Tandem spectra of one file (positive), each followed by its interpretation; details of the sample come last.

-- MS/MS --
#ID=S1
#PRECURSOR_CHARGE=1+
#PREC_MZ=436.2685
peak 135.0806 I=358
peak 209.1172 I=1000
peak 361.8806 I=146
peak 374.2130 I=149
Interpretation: [M+NH4]+ of C24H34O6, probably CC(C)OCC(O)COc1ccc(C(C)(C)c2ccc(OCC(O)CO)cc2)cc1. Class: Benzene and substituted derivatives. A better scan would help confirm this. Estimated probability 0.73. tR 128 s.
Structure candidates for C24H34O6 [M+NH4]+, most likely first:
  73% CC(C)OCC(O)COc1ccc(C(C)(C)c2ccc(OCC(O)CO)cc2)cc1
  27% not listed
Fragment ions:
  135.0806 C9H11O+
  209.1172 C12H17O3+

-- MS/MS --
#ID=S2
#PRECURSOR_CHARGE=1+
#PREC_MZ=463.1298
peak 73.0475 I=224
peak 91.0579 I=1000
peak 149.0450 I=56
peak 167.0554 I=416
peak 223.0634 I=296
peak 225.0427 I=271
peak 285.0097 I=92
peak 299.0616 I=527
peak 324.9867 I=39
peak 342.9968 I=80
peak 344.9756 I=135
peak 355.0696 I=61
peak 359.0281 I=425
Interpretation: Ion formula probably C23H22F3N2O3S+. Estimated probability 0.90. tR 131 s.
Fragment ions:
  91.0579 C4H11S+
  299.0616 C16H13NO3S+•
  355.0696 C19H10F3N2O2+

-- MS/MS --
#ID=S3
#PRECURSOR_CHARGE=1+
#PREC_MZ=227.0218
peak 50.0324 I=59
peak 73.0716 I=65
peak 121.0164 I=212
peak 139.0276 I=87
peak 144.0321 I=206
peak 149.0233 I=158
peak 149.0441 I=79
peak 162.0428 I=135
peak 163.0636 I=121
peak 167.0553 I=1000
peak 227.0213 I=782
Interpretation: Likely siloxane background ion. Estimated probability 0.95. tR 131 s.

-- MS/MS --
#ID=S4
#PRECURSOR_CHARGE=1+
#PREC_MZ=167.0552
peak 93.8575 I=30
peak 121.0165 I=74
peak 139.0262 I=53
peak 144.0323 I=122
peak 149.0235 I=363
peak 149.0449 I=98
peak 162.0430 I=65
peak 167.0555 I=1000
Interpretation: Ion formula C5H11O6+; adduct and structure open. A better scan would help confirm this. tR 127 s.

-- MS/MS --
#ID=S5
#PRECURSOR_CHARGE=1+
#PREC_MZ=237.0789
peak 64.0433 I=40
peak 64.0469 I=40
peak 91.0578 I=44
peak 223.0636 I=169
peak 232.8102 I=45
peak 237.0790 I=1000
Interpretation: Likely siloxane background ion. A better scan would help confirm this. Estimated probability 0.93. tR 126 s.

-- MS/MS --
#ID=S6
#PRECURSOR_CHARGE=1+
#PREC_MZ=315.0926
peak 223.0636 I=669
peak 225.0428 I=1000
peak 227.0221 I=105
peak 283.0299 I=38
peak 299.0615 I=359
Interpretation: Likely siloxane background ion. Estimated probability 0.95. tR 129 s.

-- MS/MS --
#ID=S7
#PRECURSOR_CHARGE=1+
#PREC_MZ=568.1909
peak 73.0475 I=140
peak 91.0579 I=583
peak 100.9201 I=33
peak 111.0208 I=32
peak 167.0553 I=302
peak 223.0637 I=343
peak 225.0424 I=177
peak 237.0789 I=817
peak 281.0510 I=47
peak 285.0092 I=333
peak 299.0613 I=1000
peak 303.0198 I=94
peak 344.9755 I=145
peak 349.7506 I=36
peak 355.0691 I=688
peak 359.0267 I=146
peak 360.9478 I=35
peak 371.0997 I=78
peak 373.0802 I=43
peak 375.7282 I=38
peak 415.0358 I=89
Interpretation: Likely siloxane background ion. Estimated probability 0.95. tR 132 s.

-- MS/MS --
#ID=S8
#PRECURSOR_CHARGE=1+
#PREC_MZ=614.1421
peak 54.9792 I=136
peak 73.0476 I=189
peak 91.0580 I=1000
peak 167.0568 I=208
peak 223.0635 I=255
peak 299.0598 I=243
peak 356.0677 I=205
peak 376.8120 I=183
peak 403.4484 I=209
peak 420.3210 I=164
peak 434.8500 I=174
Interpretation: Likely siloxane background ion. A better scan would help confirm this. Estimated probability 0.93. tR 126 s.

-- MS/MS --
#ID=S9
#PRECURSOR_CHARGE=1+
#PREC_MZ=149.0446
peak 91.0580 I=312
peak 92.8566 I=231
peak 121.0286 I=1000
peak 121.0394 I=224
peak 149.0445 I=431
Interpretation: Ion formula probably C5H9O5+. A better scan would help confirm this. tR 126 s.

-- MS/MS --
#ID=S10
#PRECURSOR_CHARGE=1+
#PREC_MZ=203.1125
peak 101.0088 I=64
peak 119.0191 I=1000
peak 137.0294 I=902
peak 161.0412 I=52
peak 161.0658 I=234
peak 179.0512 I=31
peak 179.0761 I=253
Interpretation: Likely magnesium adduct ion: MgC8H19O4+. Estimated probability 0.80. tR 131 s.

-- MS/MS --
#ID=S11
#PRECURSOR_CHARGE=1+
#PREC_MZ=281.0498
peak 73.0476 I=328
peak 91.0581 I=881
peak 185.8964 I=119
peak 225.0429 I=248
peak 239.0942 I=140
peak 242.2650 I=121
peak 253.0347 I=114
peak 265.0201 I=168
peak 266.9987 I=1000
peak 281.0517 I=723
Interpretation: Likely siloxane background ion. Estimated probability 0.95. tR 130 s.

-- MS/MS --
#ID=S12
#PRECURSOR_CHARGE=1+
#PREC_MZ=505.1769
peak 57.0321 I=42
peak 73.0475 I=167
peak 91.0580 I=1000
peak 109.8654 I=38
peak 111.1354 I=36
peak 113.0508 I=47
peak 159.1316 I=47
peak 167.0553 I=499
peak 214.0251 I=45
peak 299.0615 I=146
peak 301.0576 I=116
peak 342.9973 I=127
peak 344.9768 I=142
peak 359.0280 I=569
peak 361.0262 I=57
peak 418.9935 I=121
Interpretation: Likely siloxane background ion. Estimated probability 0.95. tR 128 s.

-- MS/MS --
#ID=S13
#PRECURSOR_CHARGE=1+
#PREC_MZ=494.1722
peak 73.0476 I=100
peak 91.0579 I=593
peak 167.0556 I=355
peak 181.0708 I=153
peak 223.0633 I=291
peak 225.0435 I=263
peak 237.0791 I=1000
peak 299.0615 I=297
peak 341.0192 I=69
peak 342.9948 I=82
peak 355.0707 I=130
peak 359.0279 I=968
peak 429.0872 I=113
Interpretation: Likely siloxane background ion. Estimated probability 0.95. tR 132 s.

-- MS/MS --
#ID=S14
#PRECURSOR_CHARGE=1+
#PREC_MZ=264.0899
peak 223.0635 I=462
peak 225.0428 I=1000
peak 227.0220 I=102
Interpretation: Likely siloxane background ion. Estimated probability 0.95. tR 129 s.

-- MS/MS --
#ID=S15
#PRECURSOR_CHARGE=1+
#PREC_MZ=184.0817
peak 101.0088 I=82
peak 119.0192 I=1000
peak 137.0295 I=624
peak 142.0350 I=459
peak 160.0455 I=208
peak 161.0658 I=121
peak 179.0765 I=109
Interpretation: Likely magnesium adduct ion: MgC7H14NO3+. Estimated probability 0.67. tR 129 s.

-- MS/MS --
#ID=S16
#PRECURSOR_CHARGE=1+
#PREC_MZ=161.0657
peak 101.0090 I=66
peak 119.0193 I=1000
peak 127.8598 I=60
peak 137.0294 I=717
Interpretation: Likely magnesium adduct ion: MgC5H13O4+. Estimated probability 0.81. tR 127 s.

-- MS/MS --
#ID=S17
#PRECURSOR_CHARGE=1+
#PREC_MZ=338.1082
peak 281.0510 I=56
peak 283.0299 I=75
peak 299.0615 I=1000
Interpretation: Likely siloxane background ion. Estimated probability 0.95. tR 127 s.

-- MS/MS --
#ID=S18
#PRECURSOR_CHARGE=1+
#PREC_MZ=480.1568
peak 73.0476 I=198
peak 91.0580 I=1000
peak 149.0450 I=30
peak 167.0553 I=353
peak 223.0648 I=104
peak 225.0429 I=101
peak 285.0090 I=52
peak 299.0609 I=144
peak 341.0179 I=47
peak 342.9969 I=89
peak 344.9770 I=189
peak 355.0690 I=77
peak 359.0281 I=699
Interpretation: Likely siloxane background ion. Estimated probability 0.95. tR 129 s.

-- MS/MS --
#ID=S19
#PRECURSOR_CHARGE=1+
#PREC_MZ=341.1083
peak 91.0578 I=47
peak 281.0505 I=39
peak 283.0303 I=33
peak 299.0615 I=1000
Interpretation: Likely siloxane background ion. Estimated probability 0.95. tR 130 s.

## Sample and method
Sample origin: Homo sapiens
Instrument: Thermo Scientific Q Exactive Orbitrap
Run details: clinical group: secondary progressive multiple sclerosis; time: run-in end (before transplantation); method: lipidomics positive mode; treatment: intracerebroventricular transplantation of allogeneic neural stem cells; material: cerebrospinal fluid; time group: REND
Title: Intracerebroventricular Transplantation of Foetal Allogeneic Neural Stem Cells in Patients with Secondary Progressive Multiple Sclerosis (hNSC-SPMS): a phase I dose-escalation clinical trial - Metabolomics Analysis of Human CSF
